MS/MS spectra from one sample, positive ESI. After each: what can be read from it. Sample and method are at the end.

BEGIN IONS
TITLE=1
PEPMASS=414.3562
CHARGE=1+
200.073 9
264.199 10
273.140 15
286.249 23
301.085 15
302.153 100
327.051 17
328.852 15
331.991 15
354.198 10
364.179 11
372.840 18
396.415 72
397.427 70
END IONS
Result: Best ion formula, uncertain: C24H48NO4+. tR 2285 s.

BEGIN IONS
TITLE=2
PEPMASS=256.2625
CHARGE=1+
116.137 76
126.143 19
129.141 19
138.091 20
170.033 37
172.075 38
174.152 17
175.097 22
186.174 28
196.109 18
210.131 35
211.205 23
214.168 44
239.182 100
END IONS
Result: Best ion formula, uncertain: C16H34NO+. tR 2368 s.

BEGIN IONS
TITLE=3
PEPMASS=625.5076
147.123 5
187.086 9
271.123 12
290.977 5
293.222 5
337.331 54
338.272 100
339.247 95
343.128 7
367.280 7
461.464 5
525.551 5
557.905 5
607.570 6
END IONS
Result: Best ion formula, uncertain: C41H67O4+. The selected precursor is its M+2 isotope peak. tR 2386 s.

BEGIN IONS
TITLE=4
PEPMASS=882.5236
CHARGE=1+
623.502 24
697.578 12
698.549 100 C47H72NO3+
END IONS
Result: Best ion formula, uncertain: C50H77NO10P+. Another ion of the same compound would help confirm this. tR 2381 s.

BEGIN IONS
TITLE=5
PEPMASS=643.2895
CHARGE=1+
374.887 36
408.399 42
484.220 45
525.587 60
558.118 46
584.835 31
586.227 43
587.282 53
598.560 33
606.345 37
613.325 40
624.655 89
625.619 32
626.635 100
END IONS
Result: Ion formula C33H50NaO7P2+; adduct and structure open. Another ion of the same compound would help confirm this. tR 2262 s.

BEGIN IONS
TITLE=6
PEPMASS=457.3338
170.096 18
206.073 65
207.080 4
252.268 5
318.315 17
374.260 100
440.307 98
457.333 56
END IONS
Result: Mass differences fit NH3 to 440.307. Fragments with one fitting formula: 170.096 C12H12N+. tR 2416 s.

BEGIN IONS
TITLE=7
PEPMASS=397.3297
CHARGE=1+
95.085 100 C7H11+
97.101 55 C7H13+
109.101 86 C8H13+
121.101 77 C9H13+
123.117 51 C9H15+
135.117 78 C10H15+
139.111 48 C9H15O+
149.132 65 C11H17+
163.148 44 C12H19+
261.257 50 C19H33+
279.268 46 C19H35O+
289.252 45
307.262 69 C20H35O2+ loss of C4H10O2
343.283 44 C20H39O4+ loss of C4H6
END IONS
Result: Best ion formula, uncertain: C24H45O4+. tR 2274 s.

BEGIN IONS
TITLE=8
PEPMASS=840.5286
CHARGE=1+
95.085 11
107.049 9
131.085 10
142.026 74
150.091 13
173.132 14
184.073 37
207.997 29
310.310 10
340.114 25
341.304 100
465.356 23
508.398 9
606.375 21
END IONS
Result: Fragments with one fitting formula: 173.132 C13H17+, 131.085 C10H11+, 95.085 C7H11+. tR 2232 s.

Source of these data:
Organism: Mus musculus
Mass spectrometer: LTQ Orbitrap Velos
Sample metadata: extract: MPLEx chloroform/methanol, lipid phase; strain: C57BL/6J; time: 6 days; material: brain cortex; method: LC-MS/MS lipidomics, positive mode, C18 150 mm; treatment: wild-type West Nile virus
Study: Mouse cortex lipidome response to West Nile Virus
